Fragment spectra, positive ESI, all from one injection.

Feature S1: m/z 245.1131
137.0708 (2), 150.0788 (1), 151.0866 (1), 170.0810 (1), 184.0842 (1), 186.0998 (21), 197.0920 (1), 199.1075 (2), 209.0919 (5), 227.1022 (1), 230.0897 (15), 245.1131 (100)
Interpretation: [M+H]+ of C10H16N2O5, probably Palythine, COC1=C(NCC(=O)O)CC(O)(CO)CC1=N. Estimated probability 0.79. RT = 39 s.
Ranked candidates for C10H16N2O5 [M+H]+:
Palythine, COC1=C(NCC(=O)O)CC(O)(CO)CC1=N: 0.79
not listed: 0.21
Fragment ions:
137.0708 C7H9N2O+
151.0866 C8H11N2O+ (loss of C2H6O4)
170.0810 C8H12NO3+ (piece *C1=C(OC)C(=N)CC(O)(CO)C1)
197.0920 C9H13N2O3+ (loss of CH4O2)
199.1075 C9H15N2O3+ (loss of CH2O2)
209.0919 C10H13N2O3+ (loss of 2 H2O)
227.1022 C10H15N2O4+ (loss of H2O)
230.0897 C9H14N2O5+•
245.1131 precursor

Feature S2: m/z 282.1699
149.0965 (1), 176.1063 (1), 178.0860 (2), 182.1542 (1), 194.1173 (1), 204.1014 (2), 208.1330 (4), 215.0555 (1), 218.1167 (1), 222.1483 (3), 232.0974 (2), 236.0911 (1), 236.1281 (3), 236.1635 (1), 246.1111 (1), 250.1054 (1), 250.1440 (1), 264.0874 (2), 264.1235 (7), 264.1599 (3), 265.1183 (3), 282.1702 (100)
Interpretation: Likely formula C15H23NO4 ([M+H]+, ion C15H24NO4+). Estimated probability 0.71. RT = 44 s.
Fragment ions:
149.0965 C10H13O+
176.1063 C11H14NO+
178.0860 C10H12NO2+
182.1542 C11H20NO+
194.1173 C11H16NO2+ (loss of C4H8O2)
204.1014 C12H14NO2+ (loss of C3H10O2)
208.1330 C12H18NO2+ (loss of C3H6O2)
218.1167 C13H16NO2+ (loss of C2H8O2)
222.1483 C13H20NO2+ (loss of C2H4O2)
236.1281 C13H18NO3+ (loss of C2H6O)
250.1440 C14H20NO3+ (loss of CH4O)
264.1599 C15H22NO3+ (loss of H2O)
282.1702 precursor

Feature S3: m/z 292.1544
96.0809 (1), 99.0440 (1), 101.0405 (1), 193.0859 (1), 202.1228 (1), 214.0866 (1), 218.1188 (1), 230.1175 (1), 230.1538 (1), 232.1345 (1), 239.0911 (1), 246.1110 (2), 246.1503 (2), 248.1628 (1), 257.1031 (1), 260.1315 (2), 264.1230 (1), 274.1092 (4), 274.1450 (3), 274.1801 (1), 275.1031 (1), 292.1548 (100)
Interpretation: Likely formula C16H21NO4 ([M+H]+, ion C16H22NO4+). RT = 45 s

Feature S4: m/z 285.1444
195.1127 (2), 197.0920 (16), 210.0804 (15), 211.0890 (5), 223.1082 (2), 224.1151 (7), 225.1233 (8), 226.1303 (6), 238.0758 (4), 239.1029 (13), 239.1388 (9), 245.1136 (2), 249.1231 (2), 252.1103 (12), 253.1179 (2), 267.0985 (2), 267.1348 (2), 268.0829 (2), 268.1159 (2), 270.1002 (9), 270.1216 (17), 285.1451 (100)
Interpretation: [M+H]+ of C13H20N2O5, probably Palythene, CC=CNC1=C(OC)C(=NCC(=O)O)CC(O)(CO)C1. Estimated probability 0.72. RT = 47 s.
Ranked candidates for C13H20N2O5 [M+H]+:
Palythene, CC=CNC1=C(OC)C(=NCC(=O)O)CC(O)(CO)C1: 0.72
not listed: 0.28
Fragment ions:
195.1127 C10H15N2O2+ (loss of C3H6O3)
197.0920 C9H13N2O3+ (loss of C4H8O2)
223.1082 C11H15N2O3+ (loss of C2H6O2)
224.1151 C11H16N2O3+•
225.1233 C11H17N2O3+ (piece *N=C1CC(O)(CO)CC(NC=CC)=C1OC)
226.1303 C11H18N2O3+•
239.1029 C11H15N2O4+ (loss of C2H6O)
239.1388 C12H19N2O3+ (loss of CH2O2)
245.1136 C10H17N2O5+ (loss of C3H4)
249.1231 C13H17N2O3+ (loss of 2 H2O)
252.1103 C12H16N2O4+•
253.1179 C12H17N2O4+ (loss of CH4O)
267.1348 C13H19N2O4+ (loss of H2O)
270.1216 C12H18N2O5+•
285.1451 precursor

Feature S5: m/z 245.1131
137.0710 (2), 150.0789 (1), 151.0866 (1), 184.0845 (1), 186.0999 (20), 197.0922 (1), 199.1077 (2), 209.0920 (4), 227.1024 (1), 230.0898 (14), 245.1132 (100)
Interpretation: [M+H]+ of C10H16N2O5, probably Palythine, COC1=C(NCC(=O)O)CC(O)(CO)CC1=N. Class: Carboxylic acids and derivatives. Estimated probability 0.79. RT = 51 s.
Ranked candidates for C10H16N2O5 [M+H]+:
Palythine, COC1=C(NCC(=O)O)CC(O)(CO)CC1=N: 0.79
not listed: 0.21
Fragment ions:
137.0710 C7H9N2O+
151.0866 C8H11N2O+ (loss of C2H6O4)
197.0922 C9H13N2O3+ (loss of CH4O2)
199.1077 C9H15N2O3+ (loss of CH2O2)
209.0920 C10H13N2O3+ (loss of 2 H2O)
227.1024 C10H15N2O4+ (loss of H2O)
230.0898 C9H14N2O5+•
245.1132 precursor

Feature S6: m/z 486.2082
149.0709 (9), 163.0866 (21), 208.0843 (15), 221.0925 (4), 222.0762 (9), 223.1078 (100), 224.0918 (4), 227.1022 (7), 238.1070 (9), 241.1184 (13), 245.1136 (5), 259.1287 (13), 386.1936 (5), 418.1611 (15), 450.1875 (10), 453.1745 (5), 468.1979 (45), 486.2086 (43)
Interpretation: Ion formula probably C21H32N3O10+. Estimated probability 0.59. RT = 62 s.
Fragment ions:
149.0709 C8H9N2O+
163.0866 C9H11N2O+
208.0843 C10H12N2O3+•
221.0925 C11H13N2O3+
222.0762 C11H12NO4+
223.1078 C11H15N2O3+
224.0918 C11H14NO4+
227.1022 C10H15N2O4+
238.1070 C12H16NO4+
241.1184 C11H17N2O4+
245.1136 C10H17N2O5+
259.1287 C11H19N2O5+
418.1611 C20H24N3O7+ (loss of CH8O3)
450.1875 C21H28N3O8+ (loss of 2 H2O)
468.1979 C21H30N3O9+ (loss of H2O)
486.2086 precursor

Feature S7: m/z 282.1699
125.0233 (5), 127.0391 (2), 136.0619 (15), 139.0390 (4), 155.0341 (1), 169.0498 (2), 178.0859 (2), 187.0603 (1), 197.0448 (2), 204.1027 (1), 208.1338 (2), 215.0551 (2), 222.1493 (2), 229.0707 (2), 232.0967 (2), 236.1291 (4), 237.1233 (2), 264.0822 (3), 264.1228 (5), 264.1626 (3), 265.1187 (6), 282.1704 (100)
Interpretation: Ion formula probably C15H24NO4+. RT = 69 s

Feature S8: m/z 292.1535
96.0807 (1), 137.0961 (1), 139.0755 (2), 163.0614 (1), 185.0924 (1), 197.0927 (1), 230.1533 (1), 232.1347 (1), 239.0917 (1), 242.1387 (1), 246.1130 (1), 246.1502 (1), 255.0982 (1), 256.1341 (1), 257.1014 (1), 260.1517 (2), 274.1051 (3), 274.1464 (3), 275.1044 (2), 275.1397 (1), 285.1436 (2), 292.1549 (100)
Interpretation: Composition C16H22NO4+; not identified further. This scan alone may not settle the call. RT = 70 s

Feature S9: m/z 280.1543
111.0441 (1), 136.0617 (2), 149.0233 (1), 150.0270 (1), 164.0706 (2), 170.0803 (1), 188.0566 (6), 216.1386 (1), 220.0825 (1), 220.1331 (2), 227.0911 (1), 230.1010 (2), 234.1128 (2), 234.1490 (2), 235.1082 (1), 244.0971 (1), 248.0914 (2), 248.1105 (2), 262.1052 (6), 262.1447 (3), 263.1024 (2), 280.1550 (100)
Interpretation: Ion formula probably C15H22NO4+. RT = 71 s

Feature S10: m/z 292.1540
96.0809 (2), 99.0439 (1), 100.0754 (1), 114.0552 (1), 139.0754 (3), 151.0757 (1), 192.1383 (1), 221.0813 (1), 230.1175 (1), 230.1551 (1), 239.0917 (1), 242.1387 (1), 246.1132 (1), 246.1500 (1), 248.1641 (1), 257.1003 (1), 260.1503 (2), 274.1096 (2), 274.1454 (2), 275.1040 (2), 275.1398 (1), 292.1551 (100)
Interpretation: Ion formula probably C16H22NO4+. Estimated probability 0.81. RT = 76 s.
Ranked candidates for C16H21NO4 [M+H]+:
4-cyano-4-(3,4-dimethoxyphenyl)-5-methylhexanoic acid, COc1ccc(C(C#N)(CCC(=O)O)C(C)C)cc1OC: 0.18
not listed: 0.82
Fragment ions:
96.0809 C6H10N+
99.0439 C5H7O2+
100.0754 C5H10NO+
114.0552 C5H8NO2+
139.0754 C8H11O2+
151.0757 C9H11O2+
192.1383 C12H18NO+
221.0813 C12H13O4+ (loss of C4H9N)
230.1175 C14H16NO2+ (loss of C2H6O2)
242.1387 C12H20NO4+ (loss of C4H2)
246.1132 C14H16NO3+ (loss of C2H6O)
248.1641 C15H22NO2+ (loss of CO2)
292.1551 precursor

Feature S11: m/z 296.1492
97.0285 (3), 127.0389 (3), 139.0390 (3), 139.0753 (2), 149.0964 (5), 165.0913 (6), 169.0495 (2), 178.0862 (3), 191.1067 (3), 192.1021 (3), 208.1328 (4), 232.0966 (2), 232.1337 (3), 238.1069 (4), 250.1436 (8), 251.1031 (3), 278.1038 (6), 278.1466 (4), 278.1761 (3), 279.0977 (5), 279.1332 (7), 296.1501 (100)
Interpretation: Likely formula C15H21NO5 ([M+H]+, ion C15H22NO5+). Estimated probability 0.90. RT = 79 s.
Fragment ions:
97.0285 C5H5O2+
127.0389 C6H7O3+
139.0390 C7H7O3+
139.0753 C8H11O2+
149.0964 C10H13O+
165.0913 C10H13O2+
169.0495 C8H9O4+
178.0862 C10H12NO2+
191.1067 C12H15O2+
192.1021 C11H14NO2+
208.1328 C12H18NO2+ (loss of C3H4O3)
232.0966 C13H14NO3+ (loss of C2H8O2)
232.1337 C14H18NO2+ (loss of CH2O2 + H2O)
238.1069 C12H16NO4+ (loss of C3H6O)
250.1436 C14H20NO3+ (loss of CH2O2)
296.1501 precursor

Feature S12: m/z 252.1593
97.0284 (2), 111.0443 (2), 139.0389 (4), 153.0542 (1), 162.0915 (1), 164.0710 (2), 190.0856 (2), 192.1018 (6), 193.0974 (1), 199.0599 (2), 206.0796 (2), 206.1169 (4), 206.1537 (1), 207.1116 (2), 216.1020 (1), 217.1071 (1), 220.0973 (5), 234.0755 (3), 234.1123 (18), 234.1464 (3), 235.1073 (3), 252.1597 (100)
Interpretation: Ion formula probably C14H22NO3+. RT = 80 s

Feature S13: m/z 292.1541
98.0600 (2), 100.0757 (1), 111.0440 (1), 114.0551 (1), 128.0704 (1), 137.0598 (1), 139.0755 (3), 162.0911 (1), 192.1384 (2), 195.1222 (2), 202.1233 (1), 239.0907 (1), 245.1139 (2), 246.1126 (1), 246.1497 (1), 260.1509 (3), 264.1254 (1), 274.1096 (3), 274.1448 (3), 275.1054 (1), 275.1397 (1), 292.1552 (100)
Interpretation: Ion formula probably C16H22NO4+. Estimated probability 0.79. RT = 82 s.
Ranked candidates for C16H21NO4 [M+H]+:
4-cyano-4-(3,4-dimethoxyphenyl)-5-methylhexanoic acid, COc1ccc(C(C#N)(CCC(=O)O)C(C)C)cc1OC: 0.20
not listed: 0.80
Fragment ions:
98.0600 C5H8NO+
100.0757 C5H10NO+
111.0440 C6H7O2+
114.0551 C5H8NO2+
128.0704 C6H10NO2+
137.0598 C8H9O2+
139.0755 C8H11O2+
162.0911 C10H12NO+
192.1384 C12H18NO+
202.1233 C13H16NO+ (loss of C3H6O3)
246.1126 C14H16NO3+ (loss of C2H6O)
246.1497 C15H20NO2+ (loss of CH2O2)
274.1448 C16H20NO3+ (loss of H2O)
292.1552 precursor

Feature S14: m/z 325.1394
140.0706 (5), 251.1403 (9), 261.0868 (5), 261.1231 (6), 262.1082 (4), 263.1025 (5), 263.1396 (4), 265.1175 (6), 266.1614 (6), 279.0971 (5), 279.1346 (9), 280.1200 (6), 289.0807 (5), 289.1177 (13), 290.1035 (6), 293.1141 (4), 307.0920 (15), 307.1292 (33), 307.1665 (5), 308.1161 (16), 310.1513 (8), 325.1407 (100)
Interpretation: Likely formula C15H20N2O6 ([M+H]+, ion C15H21N2O6+). Estimated probability 0.85. RT = 83 s.
Fragment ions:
140.0706 C7H10NO2+
261.0868 C13H13N2O4+ (loss of C2H8O2)
261.1231 C14H17N2O3+ (loss of CH2O2 + H2O)
262.1082 C14H16NO4+ (loss of CH5NO2)
263.1025 C13H15N2O4+ (loss of C2H6O2)
263.1396 C14H19N2O3+ (loss of CH2O3)
265.1175 C13H17N2O4+ (loss of C2H4O2)
279.0971 C13H15N2O5+ (loss of C2H6O)
279.1346 C14H19N2O4+ (loss of CH2O2)
289.1177 C15H17N2O4+ (loss of 2 H2O)
293.1141 C14H17N2O5+ (loss of CH4O)
307.1292 C15H19N2O5+ (loss of H2O)
325.1407 precursor

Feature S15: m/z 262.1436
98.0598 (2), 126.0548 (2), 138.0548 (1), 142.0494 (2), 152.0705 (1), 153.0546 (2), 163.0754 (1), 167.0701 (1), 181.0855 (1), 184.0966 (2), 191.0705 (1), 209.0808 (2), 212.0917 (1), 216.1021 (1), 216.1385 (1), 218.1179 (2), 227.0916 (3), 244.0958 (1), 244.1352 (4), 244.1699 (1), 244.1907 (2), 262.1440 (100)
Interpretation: Ion formula probably C15H20NO3+. Estimated probability 0.76. RT = 84 s.
Fragment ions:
98.0598 C5H8NO+
126.0548 C6H8NO2+
138.0548 C7H8NO2+
142.0494 C6H8NO3+
152.0705 C8H10NO2+
153.0546 C8H9O3+
163.0754 C10H11O2+ (loss of C5H9NO)
167.0701 C9H11O3+ (loss of C6H9N)
181.0855 C10H13O3+ (loss of C5H7N)
184.0966 C9H14NO3+ (loss of C6H6)
191.0705 C11H11O3+ (loss of C4H9N)
216.1021 C13H14NO2+ (loss of C2H6O)
216.1385 C14H18NO+ (loss of CH2O2)
218.1179 C13H16NO2+ (loss of C2H4O)
262.1440 precursor

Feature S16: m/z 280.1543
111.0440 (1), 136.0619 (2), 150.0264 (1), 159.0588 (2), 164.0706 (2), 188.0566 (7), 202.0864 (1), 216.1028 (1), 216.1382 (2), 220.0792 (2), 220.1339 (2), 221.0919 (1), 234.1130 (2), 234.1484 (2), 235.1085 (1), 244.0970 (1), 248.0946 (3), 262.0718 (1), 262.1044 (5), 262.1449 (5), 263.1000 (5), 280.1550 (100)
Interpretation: Ion formula probably C15H22NO4+. This scan alone may not settle the call. RT = 86 s

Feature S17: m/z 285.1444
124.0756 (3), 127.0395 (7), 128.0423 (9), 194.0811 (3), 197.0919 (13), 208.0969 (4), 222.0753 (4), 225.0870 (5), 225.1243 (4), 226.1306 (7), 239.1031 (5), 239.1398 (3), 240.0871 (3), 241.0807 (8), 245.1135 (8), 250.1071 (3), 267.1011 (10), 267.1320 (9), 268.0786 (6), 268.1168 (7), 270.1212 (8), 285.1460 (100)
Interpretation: Tentatively Palythene, CC=CNC1=C(OC)C(=NCC(=O)O)CC(O)(CO)C1 or a related isomer (C13H20N2O5, [M+H]+). Estimated probability 0.50. RT = 87 s.
Ranked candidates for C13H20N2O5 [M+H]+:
Palythene, CC=CNC1=C(OC)C(=NCC(=O)O)CC(O)(CO)C1: 0.27
not listed: 0.73
Fragment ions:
124.0756 C7H10NO+
127.0395 C6H7O3+
194.0811 C10H12NO3+ (loss of C3H9NO2)
197.0919 C9H13N2O3+ (loss of C4H8O2)
208.0969 C11H14NO3+ (loss of C2H7NO2)
222.0753 C11H12NO4+ (loss of C2H9NO)
225.0870 C10H13N2O4+ (loss of C3H8O)
225.1243 C11H17N2O3+ (loss of C2H4O2)
226.1306 C11H18N2O3+•
239.1031 C11H15N2O4+ (loss of C2H6O)
239.1398 C12H19N2O3+ (loss of CH2O2)
240.0871 C11H14NO5+ (loss of C2H7N)
245.1135 C10H17N2O5+ (loss of C3H4)
250.1071 C13H16NO4+ (loss of H2O + NH3)
270.1212 C12H18N2O5+•
285.1460 precursor

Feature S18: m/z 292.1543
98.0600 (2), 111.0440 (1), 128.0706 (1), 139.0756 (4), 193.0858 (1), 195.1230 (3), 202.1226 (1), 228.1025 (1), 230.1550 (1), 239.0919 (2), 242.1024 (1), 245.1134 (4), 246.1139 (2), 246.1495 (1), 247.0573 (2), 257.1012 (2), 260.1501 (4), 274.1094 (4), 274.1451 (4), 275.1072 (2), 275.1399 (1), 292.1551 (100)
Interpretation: Ion formula probably C16H22NO4+. RT = 88 s

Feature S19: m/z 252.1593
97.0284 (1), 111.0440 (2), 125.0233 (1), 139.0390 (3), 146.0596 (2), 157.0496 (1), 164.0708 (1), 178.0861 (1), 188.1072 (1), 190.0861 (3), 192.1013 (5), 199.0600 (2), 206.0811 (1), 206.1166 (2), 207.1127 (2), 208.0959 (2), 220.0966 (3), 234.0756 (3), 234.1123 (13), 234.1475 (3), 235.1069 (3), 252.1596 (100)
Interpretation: Ion formula probably C14H22NO3+. RT = 89 s

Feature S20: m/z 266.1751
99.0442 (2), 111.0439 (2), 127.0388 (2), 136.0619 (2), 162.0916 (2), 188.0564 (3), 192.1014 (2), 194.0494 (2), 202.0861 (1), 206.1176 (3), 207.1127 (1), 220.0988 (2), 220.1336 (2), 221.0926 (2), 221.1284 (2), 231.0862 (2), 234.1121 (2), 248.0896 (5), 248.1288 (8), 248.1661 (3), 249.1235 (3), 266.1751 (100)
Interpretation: Ion formula probably C15H24NO3+. This scan alone may not settle the call. RT = 91 s

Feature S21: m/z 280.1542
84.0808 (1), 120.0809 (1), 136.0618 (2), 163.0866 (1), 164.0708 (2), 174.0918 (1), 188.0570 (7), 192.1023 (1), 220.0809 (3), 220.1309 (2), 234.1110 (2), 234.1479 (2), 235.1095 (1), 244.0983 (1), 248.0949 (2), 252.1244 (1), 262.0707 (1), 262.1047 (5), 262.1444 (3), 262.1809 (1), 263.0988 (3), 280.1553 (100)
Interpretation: Composition C15H22NO4+; not identified further. This scan alone may not settle the call. RT = 92 s

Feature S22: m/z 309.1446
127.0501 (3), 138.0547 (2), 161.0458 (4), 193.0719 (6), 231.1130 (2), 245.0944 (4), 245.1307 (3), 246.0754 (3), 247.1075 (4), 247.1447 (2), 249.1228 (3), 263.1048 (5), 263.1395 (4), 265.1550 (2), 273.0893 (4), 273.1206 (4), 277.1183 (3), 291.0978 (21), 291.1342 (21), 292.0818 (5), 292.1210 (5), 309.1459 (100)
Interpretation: Composition C15H21N2O5+; not identified further. This scan alone may not settle the call. RT = 92 s

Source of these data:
Source given for the study: Ocean Environmental Samples
Mass spectrometer: Q Exactive
Study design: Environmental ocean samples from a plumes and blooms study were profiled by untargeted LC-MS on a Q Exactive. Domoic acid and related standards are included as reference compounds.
Method: Q Exactive LC-MS
Data set: 220420 PlumesBlooms EnvMetabOrbi
Accession: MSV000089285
